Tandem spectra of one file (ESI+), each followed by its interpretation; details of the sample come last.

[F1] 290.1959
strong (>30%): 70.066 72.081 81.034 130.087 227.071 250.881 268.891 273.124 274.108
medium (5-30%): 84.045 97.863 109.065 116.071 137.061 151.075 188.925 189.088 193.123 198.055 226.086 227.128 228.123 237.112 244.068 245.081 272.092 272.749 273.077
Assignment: Tentative composition C14H28NO5+. A better scan would help confirm this. Retention 1.6 min.

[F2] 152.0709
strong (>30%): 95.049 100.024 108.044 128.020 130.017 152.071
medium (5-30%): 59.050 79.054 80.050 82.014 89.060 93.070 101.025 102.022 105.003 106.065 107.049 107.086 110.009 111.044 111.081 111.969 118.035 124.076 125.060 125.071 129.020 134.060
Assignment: Composition C8H10NO2+; not identified further. Possibly formed in the source. Much of the strong signal is not assigned to this ion. Retention 1.5 min.

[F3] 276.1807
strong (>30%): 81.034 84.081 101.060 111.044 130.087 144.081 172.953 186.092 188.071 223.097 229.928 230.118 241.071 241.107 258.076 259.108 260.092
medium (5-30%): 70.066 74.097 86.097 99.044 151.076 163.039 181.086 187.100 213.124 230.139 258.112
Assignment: Tentative composition C13H26NO5+. This ion alone may not settle the call. Retention 1.5 min.

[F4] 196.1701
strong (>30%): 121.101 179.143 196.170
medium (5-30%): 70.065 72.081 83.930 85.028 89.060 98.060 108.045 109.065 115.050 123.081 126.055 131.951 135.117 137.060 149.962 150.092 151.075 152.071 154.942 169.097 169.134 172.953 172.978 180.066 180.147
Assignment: Tentative composition C12H22NO+. (p = 0.63). Retention 1.6 min.
Structure candidates for C12H21NO [M+H]+, most likely first: 3-Amino-5,7-dimethyl-1-adamantanol, CC12CC3(C)CC(N)(C1)CC(O)(C2)C3, p=0.30 | none of these, p=0.70
Peaks: 196.170 precursor | 179.143 C12H19O+ (loss of NH3) | 135.117 C10H15+ (loss of C2H7NO) | 123.081 C8H11O+ (loss of C4H11N) | 121.101 C9H13+ (loss of C3H9NO) | 109.065 C7H9O+ (loss of C5H13N)

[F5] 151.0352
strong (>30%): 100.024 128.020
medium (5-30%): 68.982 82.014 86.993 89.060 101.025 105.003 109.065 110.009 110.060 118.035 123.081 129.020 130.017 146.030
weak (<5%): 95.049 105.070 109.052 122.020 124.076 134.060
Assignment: Reads as magnesium adduct ion (MgC5H7N2O2+). (p = 0.79). Retention 1.6 min.

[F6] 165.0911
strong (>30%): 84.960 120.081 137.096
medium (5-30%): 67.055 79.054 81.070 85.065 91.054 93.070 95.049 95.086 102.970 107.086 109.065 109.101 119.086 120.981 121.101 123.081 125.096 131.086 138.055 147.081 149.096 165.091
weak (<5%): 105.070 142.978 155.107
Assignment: Neutral losses: H2O to 147.081, CO to 137.096, C2H2O to 123.081, CH2O2 to 119.086. Small ions: 149.096 C10H13O+, 137.096 C9H13O+, 131.086 C10H11+, 125.096 C8H13O+, 123.081 C8H11O+, 121.101 C9H13+, 120.081 C8H10N+, 119.086 C9H11+, 109.101 C8H13+, 109.065 C7H9O+, 107.086 C8H11+, 95.086 C7H11+, 95.049 C6H7O+, 93.070 C7H9+, 91.054 C7H7+, 85.065 C5H9O+, 81.070 C6H9+, 79.054 C6H7+, 67.055 C5H7+. Formula: undetermined. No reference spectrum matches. Retention 1.6 min.

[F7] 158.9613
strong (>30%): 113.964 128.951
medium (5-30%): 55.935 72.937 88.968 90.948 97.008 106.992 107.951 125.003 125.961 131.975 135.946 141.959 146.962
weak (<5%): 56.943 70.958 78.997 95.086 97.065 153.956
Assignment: Likely inorganic or metal-containing ion. (p = 0.80). Retention 1.6 min.

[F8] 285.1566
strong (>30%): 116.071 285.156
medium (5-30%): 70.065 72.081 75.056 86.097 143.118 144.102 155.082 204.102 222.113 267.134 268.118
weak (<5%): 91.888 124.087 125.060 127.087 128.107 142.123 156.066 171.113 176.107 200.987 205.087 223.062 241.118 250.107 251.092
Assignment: Tentative composition C12H21N4O4+. Class: Carboxylic acids and derivatives. A better scan would help confirm this. (p = 0.71). Retention 1.6 min.
Peaks: 285.156 precursor | 241.118 C11H17N2O4+ (loss of CH4N2) | 176.107 C11H14NO+ (loss of CH7N3O3) | 171.113 C8H15N2O2+ (loss of C4H6N2O2) | 156.066 C7H10NO3+ (loss of C5H11N3O) | 155.082 C7H11N2O2+ (loss of C5H10N2O2) | 144.102 C7H14NO2+ (loss of C5H7N3O2) | 143.118 C7H15N2O+ (loss of C5H6N2O3) | 142.123 C8H16NO+ (loss of C4H5N3O3) | 128.107 C7H14NO+ (loss of C5H7N3O3) | 127.087 C6H11N2O+ (loss of C6H10N2O3) | 125.060 C7H9O2+ (loss of C5H12N4O2) | 124.087 C6H10N3+ (loss of C6H11NO4) | 116.071 C5H10NO2+ (loss of C7H11N3O2) | 86.097 C5H12N+ (loss of C7H9N3O4) | 75.056 C2H7N2O+ | 72.081 C4H10N+ | 70.065 C4H8N+

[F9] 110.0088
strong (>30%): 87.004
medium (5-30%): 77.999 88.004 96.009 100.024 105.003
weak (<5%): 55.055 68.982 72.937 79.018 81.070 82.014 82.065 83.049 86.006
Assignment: Reads as magnesium adduct ion (MgC3H4NO2+). (p = 0.94). Retention 1.6 min.

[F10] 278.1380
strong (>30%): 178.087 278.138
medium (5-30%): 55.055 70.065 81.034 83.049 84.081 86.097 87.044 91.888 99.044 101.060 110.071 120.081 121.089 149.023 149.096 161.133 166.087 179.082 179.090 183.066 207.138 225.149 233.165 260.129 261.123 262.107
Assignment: C15H20NO4+; most likely C15H19NO4 as [M+H]+. No structure assigned. A better scan would help confirm this. (p = 0.72). Retention 1.6 min.
Peaks: 278.138 precursor | 262.107 C14H16NO4+ (loss of CH4) | 260.129 C15H18NO3+ (loss of H2O) | 207.138 C13H19O2+ (loss of C2HNO2) | 183.066 C9H11O4+ (loss of C6H9N) | 178.087 C10H12NO2+ (loss of C5H8O2) | 166.087 C9H12NO2+ (loss of C6H8O2) | 161.133 C12H17+ (loss of C3H3NO4) | 149.096 C10H13O+ (loss of C5H7NO3) | 149.023 C8H5O3+ (loss of C7H15NO) | 121.089 C8H11N+• | 120.081 C8H10N+ (loss of C7H10O4) | 101.060 C5H9O2+ (loss of C10H11NO2) | 99.044 C5H7O2+ (loss of C10H13NO2) | 87.044 C4H7O2+ (loss of C11H13NO2) | 86.097 C5H12N+ (loss of C10H8O4) | 84.081 C5H10N+ (loss of C10H10O4) | 83.049 C5H7O+ (loss of C10H13NO3) | 81.034 C5H5O+ (loss of C10H15NO3) | 70.065 C4H8N+ | 55.055 C4H7+

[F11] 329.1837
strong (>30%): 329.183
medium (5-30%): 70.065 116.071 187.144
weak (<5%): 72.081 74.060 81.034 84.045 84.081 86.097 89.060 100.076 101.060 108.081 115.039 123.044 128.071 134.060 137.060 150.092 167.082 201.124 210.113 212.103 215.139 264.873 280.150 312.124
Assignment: Tentative composition C17H26N2NaO3+. (p = 0.68). Retention 1.6 min.
Peaks: 329.183 precursor | 215.139 C10H19N2O3+ (loss of C7H7Na) | 210.113 C11H16NO3+ (loss of C6H10NNa) | 187.144 C9H19N2O2+ (loss of C8H7NaO) | 167.082 C8H11N2O2+ (loss of C9H15NaO) | 150.092 C9H12NO+ (loss of C8H14NNaO2) | 137.060 C8H9O2+ (loss of C9H17N2NaO) | 134.060 C8H8NO+ (loss of C9H18NNaO2) | 128.071 C6H10NO2+ | 123.044 C7H7O2+ | 116.071 C5H10NO2+ | 115.039 C5H7O3+ | 108.081 C7H10N+ | 101.060 C5H9O2+ | 100.076 C5H10NO+ | 86.097 C5H12N+ | 84.081 C5H10N+ | 84.045 C4H6NO+ | 81.034 C5H5O+ | 74.060 C3H8NO+ | 72.081 C4H10N+ | 70.065 C4H8N+

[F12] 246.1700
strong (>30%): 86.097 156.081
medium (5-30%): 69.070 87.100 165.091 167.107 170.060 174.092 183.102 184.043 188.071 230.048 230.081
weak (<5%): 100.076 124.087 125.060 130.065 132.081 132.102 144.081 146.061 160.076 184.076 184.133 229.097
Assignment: Tentative composition C12H24NO4+. Class: Carboxylic acids and derivatives. (p = 0.81). Retention 1.7 min.
Peaks: 183.102 C10H15O3+ (loss of C2H9NO) | 167.107 C10H15O2+ (loss of C2H9NO2) | 165.091 C10H13O2+ (loss of C2H11NO2) | 144.081 C10H10N+ (loss of C2H14O4) | 132.102 C6H14NO2+ (loss of C6H10O2) | 125.060 C7H9O2+ (loss of C5H15NO2) | 86.097 C5H12N+ (loss of C7H12O4) | 69.070 C5H9+ (loss of C7H15NO4)

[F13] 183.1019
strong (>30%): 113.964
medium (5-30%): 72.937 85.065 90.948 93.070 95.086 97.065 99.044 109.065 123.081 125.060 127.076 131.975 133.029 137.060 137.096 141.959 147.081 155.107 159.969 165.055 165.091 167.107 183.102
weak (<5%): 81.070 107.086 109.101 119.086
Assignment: C10H15O3+; most likely C10H14O3 as [M+H]+. No structure assigned. Much of the strong signal is not assigned to this ion. Retention 1.5 min.

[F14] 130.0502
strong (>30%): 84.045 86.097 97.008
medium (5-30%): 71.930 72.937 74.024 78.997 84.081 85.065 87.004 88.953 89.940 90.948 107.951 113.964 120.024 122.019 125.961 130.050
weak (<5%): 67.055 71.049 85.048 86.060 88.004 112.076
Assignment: C5H8NO3+; most likely C5H7NO3 as [M+H]+. No structure assigned. Much of the strong signal is not assigned to this ion. Retention 1.5 min.

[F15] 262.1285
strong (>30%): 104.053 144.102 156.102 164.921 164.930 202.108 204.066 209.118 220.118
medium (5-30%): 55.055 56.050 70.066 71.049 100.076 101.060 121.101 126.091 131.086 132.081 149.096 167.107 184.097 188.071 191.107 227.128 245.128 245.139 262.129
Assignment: Tentative composition C11H20NO6+. (p = 0.82). Retention 1.7 min.
Peaks: 262.129 precursor | 220.118 C9H18NO5+ (loss of C2H2O) | 202.108 C9H16NO4+ (loss of C2H4O2) | 184.097 C9H14NO3+ (loss of C2H6O3) | 167.107 C10H15O2+ (loss of CH5NO4) | 156.102 C8H14NO2+ (loss of C3H6O4) | 149.096 C10H13O+ (loss of CH7NO5) | 144.102 C7H14NO2+ (loss of C4H6O4) | 132.081 C9H10N+ (loss of C2H10O6) | 131.086 C10H11+ (loss of CH9NO6) | 126.091 C7H12NO+ (loss of C4H8O5) | 121.101 C9H13+ (loss of C2H7NO6) | 101.060 C5H9O2+ (loss of C6H11NO4) | 100.076 C5H10NO+ (loss of C6H10O5) | 71.049 C4H7O+ (loss of C7H13NO5) | 70.066 C4H8N+ (loss of C7H12O6) | 56.050 C3H6N+ | 55.055 C4H7+

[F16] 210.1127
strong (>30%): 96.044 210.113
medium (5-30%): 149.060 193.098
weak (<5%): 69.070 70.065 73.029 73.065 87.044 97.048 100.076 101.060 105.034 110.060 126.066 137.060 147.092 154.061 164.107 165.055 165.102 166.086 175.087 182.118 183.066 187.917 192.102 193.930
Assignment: Tentative composition C11H16NO3+. (p = 0.68). Retention 1.6 min.
Structure candidates for C11H15NO3 [M+H]+, most likely first: 6-(4-oxo-1-pyridinyl)hexanoic acid, O=C(O)CCCCCn1ccc(=O)cc1, p=0.11 | 2-(3-hydroxypyridin-1-ium-1-yl)-4-methylpentanoate, CC(C)CC(C(=O)[O-])[n+]1cccc(O)c1, p=0.09 | none of these, p=0.80
Peaks: 210.113 precursor | 192.102 C11H14NO2+ (loss of H2O) | 166.086 C9H12NO2+ (loss of C2H4O) | 165.055 C9H9O3+ (loss of C2H7N) | 164.107 C10H14NO+ (loss of CH2O2) | 149.060 C9H9O2+ (loss of C2H7NO) | 137.060 C8H9O2+ (loss of C3H7NO) | 110.060 C6H8NO+ (loss of C5H8O2) | 105.034 C7H5O+ (loss of C4H11NO2) | 101.060 C5H9O2+ (loss of C6H7NO) | 96.044 C5H6NO+ (loss of C6H10O2) | 87.044 C4H7O2+ (loss of C7H9NO) | 73.065 C4H9O+ (loss of C7H7NO2) | 73.029 C3H5O2+ (loss of C8H11NO) | 70.065 C4H8N+ (loss of C7H8O3) | 69.070 C5H9+ (loss of C6H7NO3)

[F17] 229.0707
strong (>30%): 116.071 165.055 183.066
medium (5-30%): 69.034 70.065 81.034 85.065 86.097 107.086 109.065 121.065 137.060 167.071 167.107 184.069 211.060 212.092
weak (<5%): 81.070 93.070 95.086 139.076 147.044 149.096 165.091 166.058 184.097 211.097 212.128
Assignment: Neutral losses: H2O to 211.060, CH2O2 to 183.066, CH2O2 + H2O to 165.055. Small ions: 137.060 C8H9O2+, 121.065 C8H9O+, 109.065 C7H9O+, 85.065 C5H9O+, 81.034 C5H5O+, 70.065 C4H8N+, 69.034 C4H5O+. Formula: undetermined. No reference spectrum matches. Retention 1.5 min.

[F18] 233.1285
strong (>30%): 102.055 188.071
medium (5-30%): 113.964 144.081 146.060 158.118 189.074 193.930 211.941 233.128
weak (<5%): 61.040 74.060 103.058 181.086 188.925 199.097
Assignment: Likely 2-(dimethylamino)-3-(1H-indol-3-yl)propanoic acid, CN(C)C(Cc1c[nH]c2ccccc12)C(=O)O (C13H16N2O2, [M+H]+). Class: Indoles and derivatives. (p = 0.70). Retention 1.5 min.
Structure candidates for C13H16N2O2 [M+H]+, most likely first: 2-(dimethylamino)-3-(1H-indol-3-yl)propanoic acid, CN(C)C(Cc1c[nH]c2ccccc12)C(=O)O, p=0.70 | none of these, p=0.30
Peaks: 233.128 precursor | 188.071 C11H10NO2+ (loss of C2H7N) | 146.060 C9H8NO+ (loss of C4H9NO) | 144.081 C10H10N+ (loss of C3H7NO2) | 102.055 C4H8NO2+ (piece *C(C(=O)O)N(C)C) | 74.060 C3H8NO+ (loss of C10H9NO)

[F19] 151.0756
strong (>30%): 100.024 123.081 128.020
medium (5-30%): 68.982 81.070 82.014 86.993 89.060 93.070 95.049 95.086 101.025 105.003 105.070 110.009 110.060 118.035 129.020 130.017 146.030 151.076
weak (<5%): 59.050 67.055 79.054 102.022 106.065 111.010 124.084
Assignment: Composition C9H11O2+; not identified further. Much of the strong signal is not assigned to this ion. Retention 1.7 min.
